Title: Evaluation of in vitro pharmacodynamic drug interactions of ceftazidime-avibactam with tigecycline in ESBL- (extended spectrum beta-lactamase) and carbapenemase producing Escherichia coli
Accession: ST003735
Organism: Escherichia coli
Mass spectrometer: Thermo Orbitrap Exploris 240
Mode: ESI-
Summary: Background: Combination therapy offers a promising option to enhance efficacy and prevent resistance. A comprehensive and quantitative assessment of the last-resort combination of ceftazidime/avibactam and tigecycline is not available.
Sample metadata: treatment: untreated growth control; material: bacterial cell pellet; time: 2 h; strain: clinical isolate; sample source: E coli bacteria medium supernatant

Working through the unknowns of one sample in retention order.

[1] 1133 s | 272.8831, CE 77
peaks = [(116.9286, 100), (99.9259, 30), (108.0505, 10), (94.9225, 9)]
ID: Likely inorganic or metal-containing ion. This scan alone may not settle the call.

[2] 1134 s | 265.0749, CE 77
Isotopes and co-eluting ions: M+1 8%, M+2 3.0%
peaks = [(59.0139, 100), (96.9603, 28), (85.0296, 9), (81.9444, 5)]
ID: Tentative composition C10H17O6S-. This scan alone may not settle the call.
Peak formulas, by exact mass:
  59.0139 = C2H3O2-
  85.0296 = C4H5O2-
  96.9603 = HO4S-

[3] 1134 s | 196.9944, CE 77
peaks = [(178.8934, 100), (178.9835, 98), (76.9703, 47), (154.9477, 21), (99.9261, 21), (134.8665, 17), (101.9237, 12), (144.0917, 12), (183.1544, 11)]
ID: Likely inorganic or metal-containing ion. The spectrum may be mixed.

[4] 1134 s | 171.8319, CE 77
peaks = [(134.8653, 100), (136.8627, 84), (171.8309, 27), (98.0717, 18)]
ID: Likely inorganic or metal-containing ion. This scan alone may not settle the call.

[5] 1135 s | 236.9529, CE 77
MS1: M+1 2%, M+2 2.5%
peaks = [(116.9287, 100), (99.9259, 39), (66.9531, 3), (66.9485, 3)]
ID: Likely inorganic or metal-containing ion. This scan alone may not settle the call.

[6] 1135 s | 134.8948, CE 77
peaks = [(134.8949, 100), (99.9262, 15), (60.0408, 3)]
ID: Likely inorganic or metal-containing ion. This scan alone may not settle the call.

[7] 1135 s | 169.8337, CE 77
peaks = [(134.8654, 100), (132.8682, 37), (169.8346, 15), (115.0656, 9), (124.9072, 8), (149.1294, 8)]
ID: Likely inorganic or metal-containing ion.

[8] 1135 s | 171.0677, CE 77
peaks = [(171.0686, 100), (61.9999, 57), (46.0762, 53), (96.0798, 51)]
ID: Tentative composition C9H7N4-. This scan alone may not settle the call. The spectrum may be mixed.

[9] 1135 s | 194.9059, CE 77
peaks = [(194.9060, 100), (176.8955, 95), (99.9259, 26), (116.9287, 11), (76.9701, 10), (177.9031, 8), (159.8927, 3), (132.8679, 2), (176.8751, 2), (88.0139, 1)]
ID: Likely inorganic or metal-containing ion.

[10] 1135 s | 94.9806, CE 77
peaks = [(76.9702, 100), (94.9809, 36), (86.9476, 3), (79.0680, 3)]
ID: Tentative composition CH3O3S-.
Peak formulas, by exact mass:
  76.9702 = CHO2S-
  94.9809 = CH3O3S- (precursor)

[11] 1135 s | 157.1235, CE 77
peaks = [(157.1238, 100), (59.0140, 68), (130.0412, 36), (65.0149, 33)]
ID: C9H17O2-; most likely C9H18O2 as [M-H]-. No structure assigned. The spectrum may be mixed.

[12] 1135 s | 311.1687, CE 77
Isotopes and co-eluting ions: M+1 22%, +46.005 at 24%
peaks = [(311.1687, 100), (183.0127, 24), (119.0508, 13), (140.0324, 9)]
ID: Likely C11-LAS, CCCCCCC(CCCC)c1ccc(S(=O)(=O)O)cc1 or a close isomer (C17H28O3S, [M-H]-).
Peak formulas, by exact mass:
  119.0508 = C8H7O-
  183.0127 = C8H7O3S-
  311.1687 = C17H27O3S- (precursor)
Ranked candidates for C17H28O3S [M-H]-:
  C11-LAS, CCCCCCC(CCCC)c1ccc(S(=O)(=O)O)cc1: 0.40
  4-undecan-3-ylbenzenesulfonic acid, CCCCCCCCC(CC)c1ccc(S(=O)(=O)O)cc1: 0.18
  4-undecylbenzenesulfonic acid, CCCCCCCCCCCc1ccc(S(=O)(=O)O)cc1: 0.05
  4-undecan-2-ylbenzenesulfonic acid, CCCCCCCCCC(C)c1ccc(S(=O)(=O)O)cc1: 0.05
  not listed: 0.32

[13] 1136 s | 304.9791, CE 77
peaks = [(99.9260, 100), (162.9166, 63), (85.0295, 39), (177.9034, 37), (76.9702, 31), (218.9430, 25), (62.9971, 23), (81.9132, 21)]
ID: Likely inorganic or metal-containing ion.

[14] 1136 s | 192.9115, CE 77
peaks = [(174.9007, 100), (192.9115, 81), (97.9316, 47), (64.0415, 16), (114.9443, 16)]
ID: Likely inorganic or metal-containing ion.

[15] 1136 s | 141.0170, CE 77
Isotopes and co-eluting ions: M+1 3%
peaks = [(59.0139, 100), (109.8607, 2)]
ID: Tentative composition C4H6NaO4-. This ion alone may not settle the call.
Peak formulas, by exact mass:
  59.0139 = C2H3O2-

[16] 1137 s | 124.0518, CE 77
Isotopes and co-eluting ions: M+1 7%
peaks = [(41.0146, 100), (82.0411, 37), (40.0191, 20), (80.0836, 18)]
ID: C5H6N3O-; most likely C5H7N3O as [M-H]-. No structure assigned.
Peak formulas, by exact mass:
  40.0191 = C2H2N-
  82.0411 = C3H4N3-

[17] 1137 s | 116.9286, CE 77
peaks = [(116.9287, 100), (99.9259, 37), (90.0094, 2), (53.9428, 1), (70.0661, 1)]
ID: Likely inorganic or metal-containing ion.

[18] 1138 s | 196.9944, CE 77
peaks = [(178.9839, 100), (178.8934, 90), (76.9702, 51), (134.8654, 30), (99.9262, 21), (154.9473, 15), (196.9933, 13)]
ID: Likely inorganic or metal-containing ion. The spectrum may be mixed.

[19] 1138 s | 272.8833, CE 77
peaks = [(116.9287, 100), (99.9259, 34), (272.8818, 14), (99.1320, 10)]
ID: Likely inorganic or metal-containing ion. This scan alone may not settle the call.

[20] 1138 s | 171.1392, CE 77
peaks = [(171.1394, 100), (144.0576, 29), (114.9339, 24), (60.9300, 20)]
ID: Composition C10H19O2-; not identified further. The spectrum may be mixed.

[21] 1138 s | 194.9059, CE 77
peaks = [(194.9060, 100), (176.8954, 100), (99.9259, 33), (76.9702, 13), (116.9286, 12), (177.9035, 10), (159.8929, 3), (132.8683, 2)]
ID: Likely inorganic or metal-containing ion.

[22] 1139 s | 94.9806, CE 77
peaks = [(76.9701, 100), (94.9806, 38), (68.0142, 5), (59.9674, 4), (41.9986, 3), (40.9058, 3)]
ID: Composition CH3O3S-; not identified further. This scan alone may not settle the call.
Peak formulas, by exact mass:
  76.9701 = CHO2S-
  94.9806 = CH3O3S- (precursor)
Ranked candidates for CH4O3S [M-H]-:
  Methanesulfonic acid, CS(=O)(=O)O: 0.16
  C=S(=O)(O)O: 0.03
  not listed: 0.81

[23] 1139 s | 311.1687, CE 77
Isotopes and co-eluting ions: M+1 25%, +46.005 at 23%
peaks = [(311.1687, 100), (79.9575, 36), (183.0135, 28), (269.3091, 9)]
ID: Composition C17H27O3S-; not identified further. This scan alone may not settle the call.

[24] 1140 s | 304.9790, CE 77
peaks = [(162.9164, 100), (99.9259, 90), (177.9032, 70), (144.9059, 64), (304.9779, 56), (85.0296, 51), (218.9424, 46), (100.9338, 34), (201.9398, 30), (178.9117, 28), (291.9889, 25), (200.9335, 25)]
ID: Likely inorganic or metal-containing ion.

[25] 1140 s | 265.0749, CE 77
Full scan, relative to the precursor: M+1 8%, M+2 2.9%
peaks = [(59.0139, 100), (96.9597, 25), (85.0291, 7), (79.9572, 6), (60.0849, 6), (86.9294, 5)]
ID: Composition C10H17O6S-; not identified further. This scan alone may not settle the call.
Peak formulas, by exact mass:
  59.0139 = C2H3O2-
  85.0291 = C4H5O2-
  96.9597 = HO4S-
